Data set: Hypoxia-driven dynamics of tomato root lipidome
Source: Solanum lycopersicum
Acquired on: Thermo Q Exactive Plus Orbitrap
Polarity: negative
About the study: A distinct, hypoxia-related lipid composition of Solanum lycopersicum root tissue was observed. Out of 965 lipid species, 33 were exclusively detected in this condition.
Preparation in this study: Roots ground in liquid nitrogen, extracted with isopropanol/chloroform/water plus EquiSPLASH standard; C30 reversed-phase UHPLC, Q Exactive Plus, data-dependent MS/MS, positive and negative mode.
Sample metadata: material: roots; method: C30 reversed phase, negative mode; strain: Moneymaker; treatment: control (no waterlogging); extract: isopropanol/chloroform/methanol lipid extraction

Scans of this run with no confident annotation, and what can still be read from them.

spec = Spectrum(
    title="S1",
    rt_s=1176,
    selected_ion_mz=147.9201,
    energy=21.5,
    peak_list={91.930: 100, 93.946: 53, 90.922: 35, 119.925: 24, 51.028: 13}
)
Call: Reads as inorganic or metal-containing ion. (p = 0.80)

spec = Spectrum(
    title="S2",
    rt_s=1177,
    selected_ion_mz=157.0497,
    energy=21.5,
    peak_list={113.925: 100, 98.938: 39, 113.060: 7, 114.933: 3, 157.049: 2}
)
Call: Reads as inorganic or metal-containing ion. (p = 0.80) The spectrum may be mixed.

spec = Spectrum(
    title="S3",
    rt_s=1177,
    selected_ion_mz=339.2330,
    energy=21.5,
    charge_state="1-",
    peak_list={339.233: (100, "precursor"), 163.112: (4, "C11H15O-"), 248.826: 2, 71.052: 2}
)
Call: [M-H]- of C23H32O2; a weak lead is 2,2`-Methylenebis(6-tert-butyl-p-cresol), Cc1cc(Cc2cc(C)cc(C(C)(C)C)c2O)c(O)c(C(C)(C)C)c1 or something close to it. (p = 0.52).
Ranked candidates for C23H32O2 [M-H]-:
- 2,2`-Methylenebis(6-tert-butyl-p-cresol), Cc1cc(Cc2cc(C)cc(C(C)(C)C)c2O)c(O)c(C(C)(C)C)c1, p=0.41
- other, p=0.59

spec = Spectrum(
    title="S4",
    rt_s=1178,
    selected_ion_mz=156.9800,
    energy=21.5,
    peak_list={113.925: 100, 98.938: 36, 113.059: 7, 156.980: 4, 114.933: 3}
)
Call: Reads as inorganic or metal-containing ion. (p = 0.80)

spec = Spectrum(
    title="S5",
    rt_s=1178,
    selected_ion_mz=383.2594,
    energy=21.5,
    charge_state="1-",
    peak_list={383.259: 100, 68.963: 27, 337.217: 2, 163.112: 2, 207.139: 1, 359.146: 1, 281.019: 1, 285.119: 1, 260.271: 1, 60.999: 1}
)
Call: Likely formula C25H36O3 ([M-H]-, ion C25H35O3-).

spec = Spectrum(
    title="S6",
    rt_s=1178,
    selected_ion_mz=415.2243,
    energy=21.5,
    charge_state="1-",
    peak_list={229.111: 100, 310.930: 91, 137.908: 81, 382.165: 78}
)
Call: Ion formula probably C23H31N2O5-. Some main peaks are unassigned, so the spectrum may be mixed.

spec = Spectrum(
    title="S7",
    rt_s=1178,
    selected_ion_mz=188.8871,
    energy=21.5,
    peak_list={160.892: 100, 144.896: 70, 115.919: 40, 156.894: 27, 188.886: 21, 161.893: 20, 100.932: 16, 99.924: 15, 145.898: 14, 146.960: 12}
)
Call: Reads as inorganic or metal-containing ion. (p = 0.80)

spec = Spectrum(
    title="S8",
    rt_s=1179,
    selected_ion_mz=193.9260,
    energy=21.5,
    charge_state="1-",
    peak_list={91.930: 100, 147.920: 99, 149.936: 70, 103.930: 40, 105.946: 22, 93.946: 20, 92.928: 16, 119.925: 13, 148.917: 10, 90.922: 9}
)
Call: Reads as inorganic or metal-containing ion. (p = 0.80)

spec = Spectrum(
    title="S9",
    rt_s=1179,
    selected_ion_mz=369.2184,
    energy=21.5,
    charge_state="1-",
    peak_list={295.181: (100, "C19H23N2O- (loss of C3H6O2)"), 233.166: (72, "C14H21N2O-"), 346.738: 16, 77.994: 11, 225.794: 11, 186.165: 11}
)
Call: Ion formula probably C22H29N2O3-. (p = 0.51)

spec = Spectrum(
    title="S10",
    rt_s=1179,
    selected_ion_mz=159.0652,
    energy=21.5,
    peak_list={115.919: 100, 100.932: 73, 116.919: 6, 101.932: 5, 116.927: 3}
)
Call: Reads as inorganic or metal-containing ion. (p = 0.80) The spectrum may be mixed.

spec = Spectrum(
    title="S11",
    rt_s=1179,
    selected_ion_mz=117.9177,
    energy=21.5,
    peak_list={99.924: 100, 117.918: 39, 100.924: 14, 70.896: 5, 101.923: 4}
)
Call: Reads as inorganic or metal-containing ion. This scan alone may not settle the call. (p = 0.78) The spectrum may be mixed.

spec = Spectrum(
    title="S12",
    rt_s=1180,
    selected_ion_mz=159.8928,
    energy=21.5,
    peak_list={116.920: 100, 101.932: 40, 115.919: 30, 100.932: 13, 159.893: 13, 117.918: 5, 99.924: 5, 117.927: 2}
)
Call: Reads as inorganic or metal-containing ion. (p = 0.80) The spectrum may be mixed.

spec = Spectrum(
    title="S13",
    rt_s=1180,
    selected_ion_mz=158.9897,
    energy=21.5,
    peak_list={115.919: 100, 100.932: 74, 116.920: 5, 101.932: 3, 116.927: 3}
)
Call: Reads as inorganic or metal-containing ion. (p = 0.80) The spectrum may be mixed.

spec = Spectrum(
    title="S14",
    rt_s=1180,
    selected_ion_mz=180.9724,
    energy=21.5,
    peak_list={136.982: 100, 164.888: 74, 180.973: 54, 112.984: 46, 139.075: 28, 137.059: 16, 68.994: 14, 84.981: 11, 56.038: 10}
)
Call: Reads as inorganic or metal-containing ion. (p = 0.80)

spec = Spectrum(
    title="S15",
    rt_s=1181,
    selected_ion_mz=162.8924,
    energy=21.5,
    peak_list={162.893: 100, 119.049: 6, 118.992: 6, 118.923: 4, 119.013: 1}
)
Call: Reads as inorganic or metal-containing ion. This scan alone may not settle the call. (p = 0.78)

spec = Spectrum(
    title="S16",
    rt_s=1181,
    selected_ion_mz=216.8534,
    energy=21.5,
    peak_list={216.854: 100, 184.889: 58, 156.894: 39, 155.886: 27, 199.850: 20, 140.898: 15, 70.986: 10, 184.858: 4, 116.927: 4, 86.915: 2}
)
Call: Reads as inorganic or metal-containing ion. (p = 0.80) The spectrum may be mixed.

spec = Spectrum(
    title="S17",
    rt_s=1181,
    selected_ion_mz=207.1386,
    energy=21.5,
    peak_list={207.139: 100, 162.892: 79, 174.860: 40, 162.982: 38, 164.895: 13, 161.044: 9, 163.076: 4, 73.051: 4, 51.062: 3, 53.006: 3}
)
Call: Reads as inorganic or metal-containing ion. (p = 0.80) The spectrum may be mixed.

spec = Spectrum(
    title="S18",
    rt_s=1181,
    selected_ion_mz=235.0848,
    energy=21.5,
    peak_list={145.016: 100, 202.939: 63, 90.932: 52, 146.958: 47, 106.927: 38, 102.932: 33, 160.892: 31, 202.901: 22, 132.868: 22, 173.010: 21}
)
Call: Reads as inorganic or metal-containing ion. This scan alone may not settle the call. (p = 0.78)

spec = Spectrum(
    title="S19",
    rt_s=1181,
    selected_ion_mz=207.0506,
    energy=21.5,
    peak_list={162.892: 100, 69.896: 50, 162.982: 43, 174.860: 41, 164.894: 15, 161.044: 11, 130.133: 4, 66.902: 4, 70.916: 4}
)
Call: Reads as inorganic or metal-containing ion. (p = 0.80) The spectrum may be mixed.

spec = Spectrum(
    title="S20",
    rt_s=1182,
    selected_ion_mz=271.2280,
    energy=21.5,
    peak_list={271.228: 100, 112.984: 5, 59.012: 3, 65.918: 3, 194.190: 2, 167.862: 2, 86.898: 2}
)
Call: Ion formula probably C16H31O3-. This scan alone may not settle the call.

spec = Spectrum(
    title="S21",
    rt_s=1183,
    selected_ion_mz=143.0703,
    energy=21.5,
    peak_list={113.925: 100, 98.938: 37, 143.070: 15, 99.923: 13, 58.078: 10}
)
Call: Reads as inorganic or metal-containing ion. (p = 0.80) The spectrum may be mixed.

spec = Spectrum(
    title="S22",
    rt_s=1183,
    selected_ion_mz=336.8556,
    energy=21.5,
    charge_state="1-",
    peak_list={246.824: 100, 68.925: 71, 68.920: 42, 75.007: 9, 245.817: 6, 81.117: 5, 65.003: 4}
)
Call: Reads as inorganic or metal-containing ion. (p = 0.80)

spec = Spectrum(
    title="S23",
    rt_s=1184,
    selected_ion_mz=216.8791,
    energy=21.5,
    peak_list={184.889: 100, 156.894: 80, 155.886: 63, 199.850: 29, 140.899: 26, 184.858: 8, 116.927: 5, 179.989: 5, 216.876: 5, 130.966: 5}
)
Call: Reads as inorganic or metal-containing ion. (p = 0.80)

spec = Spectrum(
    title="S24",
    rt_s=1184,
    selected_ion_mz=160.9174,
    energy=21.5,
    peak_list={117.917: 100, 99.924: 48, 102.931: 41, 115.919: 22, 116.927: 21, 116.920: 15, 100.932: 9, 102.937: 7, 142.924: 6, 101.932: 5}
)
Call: Reads as inorganic or metal-containing ion. (p = 0.80) The spectrum may be mixed.

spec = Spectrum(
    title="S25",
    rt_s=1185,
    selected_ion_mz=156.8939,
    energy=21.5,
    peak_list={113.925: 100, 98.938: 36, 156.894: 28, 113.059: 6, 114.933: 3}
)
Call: Reads as inorganic or metal-containing ion. (p = 0.80) The spectrum may be mixed.

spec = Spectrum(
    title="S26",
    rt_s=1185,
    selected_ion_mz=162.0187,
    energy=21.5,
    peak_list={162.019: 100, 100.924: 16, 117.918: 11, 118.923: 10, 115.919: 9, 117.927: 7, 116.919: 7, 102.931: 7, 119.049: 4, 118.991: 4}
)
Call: Reads as inorganic or metal-containing ion. (p = 0.80) The spectrum may be mixed.

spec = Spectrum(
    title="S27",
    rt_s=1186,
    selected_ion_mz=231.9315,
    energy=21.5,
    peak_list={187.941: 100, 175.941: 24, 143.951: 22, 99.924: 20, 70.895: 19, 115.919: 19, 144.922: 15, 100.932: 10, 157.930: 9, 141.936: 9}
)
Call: Reads as inorganic or metal-containing ion. (p = 0.80)

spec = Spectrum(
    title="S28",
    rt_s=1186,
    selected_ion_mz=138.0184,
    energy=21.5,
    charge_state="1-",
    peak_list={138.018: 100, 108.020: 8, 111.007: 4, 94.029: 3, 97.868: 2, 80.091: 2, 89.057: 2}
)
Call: Reads as inorganic or metal-containing ion. This scan alone may not settle the call. (p = 0.78)

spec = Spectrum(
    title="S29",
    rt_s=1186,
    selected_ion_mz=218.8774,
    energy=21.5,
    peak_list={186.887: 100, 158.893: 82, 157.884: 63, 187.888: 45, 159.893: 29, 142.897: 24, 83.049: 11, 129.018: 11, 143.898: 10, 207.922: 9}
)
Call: Reads as inorganic or metal-containing ion. (p = 0.80)

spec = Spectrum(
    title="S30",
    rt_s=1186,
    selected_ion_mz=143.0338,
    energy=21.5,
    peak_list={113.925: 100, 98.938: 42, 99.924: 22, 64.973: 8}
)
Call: Reads as inorganic or metal-containing ion. (p = 0.80) The spectrum may be mixed.
